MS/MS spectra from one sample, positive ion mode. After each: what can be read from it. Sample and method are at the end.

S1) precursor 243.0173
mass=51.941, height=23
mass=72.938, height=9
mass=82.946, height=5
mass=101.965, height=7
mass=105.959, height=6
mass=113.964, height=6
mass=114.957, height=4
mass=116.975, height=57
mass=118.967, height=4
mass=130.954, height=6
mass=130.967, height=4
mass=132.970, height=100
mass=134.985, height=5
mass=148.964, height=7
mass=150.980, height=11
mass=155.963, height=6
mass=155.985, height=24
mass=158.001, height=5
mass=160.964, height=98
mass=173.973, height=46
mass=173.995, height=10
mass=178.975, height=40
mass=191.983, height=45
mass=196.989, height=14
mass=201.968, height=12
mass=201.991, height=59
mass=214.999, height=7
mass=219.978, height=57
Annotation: Reads as inorganic or metal-containing ion. Estimated probability 0.80. tR 12.2 min.

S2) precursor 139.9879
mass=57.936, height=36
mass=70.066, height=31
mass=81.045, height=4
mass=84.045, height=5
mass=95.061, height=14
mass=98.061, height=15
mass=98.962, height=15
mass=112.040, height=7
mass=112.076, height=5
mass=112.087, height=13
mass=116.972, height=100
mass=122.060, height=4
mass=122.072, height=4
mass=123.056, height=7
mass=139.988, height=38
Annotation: No formula scored well. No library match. tR 12.2 min.

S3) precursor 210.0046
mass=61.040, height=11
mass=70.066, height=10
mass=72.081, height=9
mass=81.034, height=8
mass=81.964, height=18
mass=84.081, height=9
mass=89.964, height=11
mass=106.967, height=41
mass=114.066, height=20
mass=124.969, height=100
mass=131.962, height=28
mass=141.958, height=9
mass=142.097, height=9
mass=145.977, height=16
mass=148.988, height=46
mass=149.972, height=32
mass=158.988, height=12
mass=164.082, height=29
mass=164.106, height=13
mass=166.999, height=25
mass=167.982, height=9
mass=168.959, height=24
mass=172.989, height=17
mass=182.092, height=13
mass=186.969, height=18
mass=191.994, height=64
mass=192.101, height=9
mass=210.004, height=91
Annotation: Reads as inorganic or metal-containing ion. Estimated probability 0.80. tR 12.2 min.

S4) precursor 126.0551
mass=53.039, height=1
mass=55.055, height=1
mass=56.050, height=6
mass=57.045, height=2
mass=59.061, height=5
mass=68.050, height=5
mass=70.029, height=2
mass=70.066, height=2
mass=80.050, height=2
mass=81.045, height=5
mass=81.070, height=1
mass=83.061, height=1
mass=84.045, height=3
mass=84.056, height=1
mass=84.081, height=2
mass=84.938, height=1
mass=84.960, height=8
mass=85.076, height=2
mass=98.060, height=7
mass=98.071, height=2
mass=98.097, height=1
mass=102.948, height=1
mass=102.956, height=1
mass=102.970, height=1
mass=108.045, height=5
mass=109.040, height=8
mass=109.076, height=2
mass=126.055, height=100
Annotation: Ion C6H8NO2+, likely [M+H]+ of C6H7NO2; structure open. tR 12.2 min.

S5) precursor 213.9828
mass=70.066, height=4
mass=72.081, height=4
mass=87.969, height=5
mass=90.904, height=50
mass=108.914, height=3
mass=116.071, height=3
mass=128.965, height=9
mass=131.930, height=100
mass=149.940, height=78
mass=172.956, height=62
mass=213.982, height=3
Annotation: Reads as inorganic or metal-containing ion. Estimated probability 0.80. tR 12.2 min.

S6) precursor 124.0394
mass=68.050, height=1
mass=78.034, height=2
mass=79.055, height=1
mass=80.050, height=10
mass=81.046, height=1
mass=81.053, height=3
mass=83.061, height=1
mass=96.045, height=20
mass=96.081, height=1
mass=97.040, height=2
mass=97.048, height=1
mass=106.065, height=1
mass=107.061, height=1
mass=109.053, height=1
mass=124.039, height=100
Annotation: [M+H]+ of C6H5NO2, probably nicotinic acid, O=C(O)c1cccnc1. Estimated probability 0.87. tR 12.2 min.
Assigned peaks: m/z 124.039 C6H6NO2+ (precursor); m/z 96.045 C5H6NO+ (loss of CO); m/z 80.050 C5H6N+ (loss of CO2); m/z 78.034 C5H4N+ (loss of CH2O2); m/z 68.050 C4H6N+ (loss of C2O2)
Possible structures for C6H5NO2 [M+H]+ (probability): nicotinic acid, O=C(O)c1cccnc1: 87%; not listed: 13%

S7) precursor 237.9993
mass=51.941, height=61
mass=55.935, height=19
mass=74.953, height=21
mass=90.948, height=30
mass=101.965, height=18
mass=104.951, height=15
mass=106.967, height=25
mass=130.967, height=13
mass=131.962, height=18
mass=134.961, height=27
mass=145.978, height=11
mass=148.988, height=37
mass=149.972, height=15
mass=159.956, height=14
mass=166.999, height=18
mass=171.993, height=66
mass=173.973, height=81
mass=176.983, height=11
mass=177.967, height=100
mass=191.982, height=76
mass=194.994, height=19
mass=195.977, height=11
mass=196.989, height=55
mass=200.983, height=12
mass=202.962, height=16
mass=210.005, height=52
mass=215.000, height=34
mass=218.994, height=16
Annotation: Reads as inorganic or metal-containing ion. Estimated probability 0.80. tR 12.2 min.

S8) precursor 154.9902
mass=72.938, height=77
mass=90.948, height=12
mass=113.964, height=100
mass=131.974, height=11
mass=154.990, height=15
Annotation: Reads as inorganic or metal-containing ion. Estimated probability 0.80. tR 12.2 min.

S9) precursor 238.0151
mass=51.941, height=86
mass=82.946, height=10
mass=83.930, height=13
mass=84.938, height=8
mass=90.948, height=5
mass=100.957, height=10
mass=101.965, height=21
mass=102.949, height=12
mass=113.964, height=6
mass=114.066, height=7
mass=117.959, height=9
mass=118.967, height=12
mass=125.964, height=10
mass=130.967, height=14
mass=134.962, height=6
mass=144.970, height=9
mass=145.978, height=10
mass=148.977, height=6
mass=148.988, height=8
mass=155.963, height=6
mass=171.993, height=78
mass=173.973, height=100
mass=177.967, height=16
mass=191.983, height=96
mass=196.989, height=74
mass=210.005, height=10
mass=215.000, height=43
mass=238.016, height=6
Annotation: Reads as inorganic or metal-containing ion. Estimated probability 0.65. tR 12.2 min.

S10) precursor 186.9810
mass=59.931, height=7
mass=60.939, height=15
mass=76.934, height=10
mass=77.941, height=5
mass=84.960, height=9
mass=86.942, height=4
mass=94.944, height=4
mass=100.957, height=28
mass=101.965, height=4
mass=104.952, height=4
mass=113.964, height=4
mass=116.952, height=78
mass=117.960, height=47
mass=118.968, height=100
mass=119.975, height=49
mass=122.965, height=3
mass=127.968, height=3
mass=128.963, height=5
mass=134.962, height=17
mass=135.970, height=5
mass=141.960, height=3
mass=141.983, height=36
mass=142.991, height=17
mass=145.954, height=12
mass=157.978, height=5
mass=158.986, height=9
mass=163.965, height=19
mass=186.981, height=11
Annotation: Reads as inorganic or metal-containing ion. Estimated probability 0.80. tR 12.2 min.

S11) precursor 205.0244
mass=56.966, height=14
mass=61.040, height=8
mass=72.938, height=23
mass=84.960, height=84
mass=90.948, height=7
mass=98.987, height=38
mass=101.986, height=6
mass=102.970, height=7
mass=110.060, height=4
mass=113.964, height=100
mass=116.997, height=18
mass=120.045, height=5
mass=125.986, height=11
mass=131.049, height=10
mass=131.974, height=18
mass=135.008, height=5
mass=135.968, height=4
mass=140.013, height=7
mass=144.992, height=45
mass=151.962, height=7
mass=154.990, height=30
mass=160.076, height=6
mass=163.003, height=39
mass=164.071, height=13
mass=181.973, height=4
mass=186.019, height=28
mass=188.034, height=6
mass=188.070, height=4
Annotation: Reads as inorganic or metal-containing ion. Estimated probability 0.80. tR 12.2 min.

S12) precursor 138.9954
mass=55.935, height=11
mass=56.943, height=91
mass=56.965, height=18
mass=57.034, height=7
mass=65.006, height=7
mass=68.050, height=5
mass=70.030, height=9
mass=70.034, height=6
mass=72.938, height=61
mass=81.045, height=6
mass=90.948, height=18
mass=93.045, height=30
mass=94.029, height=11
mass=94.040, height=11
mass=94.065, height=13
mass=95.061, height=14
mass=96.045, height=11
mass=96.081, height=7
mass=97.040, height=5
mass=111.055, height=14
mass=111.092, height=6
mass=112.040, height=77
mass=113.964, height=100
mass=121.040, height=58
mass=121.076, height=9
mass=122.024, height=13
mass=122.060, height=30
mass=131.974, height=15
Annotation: No formula scored well. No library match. tR 12.2 min.

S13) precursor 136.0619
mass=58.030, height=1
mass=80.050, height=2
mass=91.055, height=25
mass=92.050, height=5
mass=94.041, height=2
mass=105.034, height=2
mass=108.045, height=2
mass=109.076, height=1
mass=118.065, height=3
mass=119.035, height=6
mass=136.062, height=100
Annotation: Composition C5H6N5+; not identified further. tR 12.2 min.

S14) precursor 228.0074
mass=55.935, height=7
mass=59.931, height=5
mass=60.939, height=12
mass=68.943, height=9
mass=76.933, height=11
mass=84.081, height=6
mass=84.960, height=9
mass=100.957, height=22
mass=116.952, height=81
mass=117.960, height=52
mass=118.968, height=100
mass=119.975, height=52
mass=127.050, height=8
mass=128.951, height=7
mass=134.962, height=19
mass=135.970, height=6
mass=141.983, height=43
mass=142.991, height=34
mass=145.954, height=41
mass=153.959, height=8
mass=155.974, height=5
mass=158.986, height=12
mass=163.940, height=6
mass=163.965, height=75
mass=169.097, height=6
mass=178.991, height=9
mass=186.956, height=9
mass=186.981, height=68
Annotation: Reads as inorganic or metal-containing ion. Estimated probability 0.80. tR 12.2 min.

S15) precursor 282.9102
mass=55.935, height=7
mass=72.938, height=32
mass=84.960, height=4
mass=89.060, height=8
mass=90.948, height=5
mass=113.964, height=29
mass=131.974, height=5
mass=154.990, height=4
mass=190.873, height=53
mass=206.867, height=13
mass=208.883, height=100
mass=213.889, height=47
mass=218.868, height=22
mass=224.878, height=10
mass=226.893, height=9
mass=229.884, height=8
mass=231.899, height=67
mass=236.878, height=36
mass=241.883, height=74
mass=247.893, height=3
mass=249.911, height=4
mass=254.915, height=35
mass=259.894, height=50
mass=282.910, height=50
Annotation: Reads as inorganic or metal-containing ion. Estimated probability 0.80. tR 12.2 min.

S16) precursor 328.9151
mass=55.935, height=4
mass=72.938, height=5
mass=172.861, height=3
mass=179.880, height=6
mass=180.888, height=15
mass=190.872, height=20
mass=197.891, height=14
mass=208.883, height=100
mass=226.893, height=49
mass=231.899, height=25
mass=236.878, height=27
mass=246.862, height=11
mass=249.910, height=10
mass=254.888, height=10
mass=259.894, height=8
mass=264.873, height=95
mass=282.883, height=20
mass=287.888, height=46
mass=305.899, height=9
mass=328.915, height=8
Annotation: Reads as inorganic or metal-containing ion. Estimated probability 0.80. tR 12.2 min.

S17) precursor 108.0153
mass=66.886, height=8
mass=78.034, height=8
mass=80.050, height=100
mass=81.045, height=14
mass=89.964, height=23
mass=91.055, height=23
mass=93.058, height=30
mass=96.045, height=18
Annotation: No formula scored well. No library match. tR 12.2 min.

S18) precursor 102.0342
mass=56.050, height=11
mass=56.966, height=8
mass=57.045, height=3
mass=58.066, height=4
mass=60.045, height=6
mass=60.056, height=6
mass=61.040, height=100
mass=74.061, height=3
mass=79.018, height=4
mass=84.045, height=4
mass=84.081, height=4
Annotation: No formula scored well. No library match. tR 12.2 min.

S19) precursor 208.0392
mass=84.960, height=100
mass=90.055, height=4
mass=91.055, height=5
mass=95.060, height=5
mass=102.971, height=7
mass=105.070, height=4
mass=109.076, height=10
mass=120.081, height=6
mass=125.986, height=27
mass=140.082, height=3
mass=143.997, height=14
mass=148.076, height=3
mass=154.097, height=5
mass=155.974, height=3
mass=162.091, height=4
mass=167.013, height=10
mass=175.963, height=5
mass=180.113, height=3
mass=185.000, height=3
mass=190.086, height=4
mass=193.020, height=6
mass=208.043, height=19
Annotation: No formula scored well. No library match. tR 12.2 min.

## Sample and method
Instrument: Q Exactive Plus
Study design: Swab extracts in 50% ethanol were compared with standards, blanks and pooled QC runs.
Run type: standard
Method: positive mode, Q Exactive Plus
Material: carnitine standard
Dataset: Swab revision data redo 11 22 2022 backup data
Keywords: mass spectrometry, Carnitine, Cyclobenzaprine, Hydroxybupropion, Phenylacetyl L-glutamine
